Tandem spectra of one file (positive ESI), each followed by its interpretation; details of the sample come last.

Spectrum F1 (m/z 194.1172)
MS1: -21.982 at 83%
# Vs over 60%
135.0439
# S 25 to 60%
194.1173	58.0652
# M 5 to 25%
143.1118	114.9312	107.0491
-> Precursor loses C3H9N to 135.0439. By mass alone: 107.0491 C7H7O+, 58.0652 C3H8N+. tR 68 s. CE 50.

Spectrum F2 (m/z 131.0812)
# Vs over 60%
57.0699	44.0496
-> Ion C5H11N2O2+, likely [M+H]+ of C5H10N2O2; structure open. Estimated probability 0.79. The spectrum may be mixed. tR 67 s. CE 50.
Fragment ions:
  44.0496 C2H6N+ (loss of C3H5NO2)
  57.0699 C4H9+ (loss of CH2N2O2)

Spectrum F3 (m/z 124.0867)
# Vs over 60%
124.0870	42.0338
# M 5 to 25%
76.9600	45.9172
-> Ion C6H10N3+, likely [M+H]+ of C6H9N3; structure open. Estimated probability 0.83. The spectrum may be mixed. tR 67 s. CE 50.
Chance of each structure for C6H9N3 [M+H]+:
  benzene-1,3,5-triamine, Nc1cc(N)cc(N)c1 32%
  none of these 68%
Fragment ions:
  42.0338 C2H4N+ (loss of C4H6N2)
  124.0870 C6H10N3+ (precursor)

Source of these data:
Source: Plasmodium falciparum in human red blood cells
MS platform: Thermo Orbitrap Exploris 240
Run details: dose: 41 µM; health: infected; time: 8 h; strain: PfD7-GFP; material: red blood cells; chromatography: HILIC; Atlantis Premier BEH Z-HILIC (100 x 2.1mm, 1.7um)
Title: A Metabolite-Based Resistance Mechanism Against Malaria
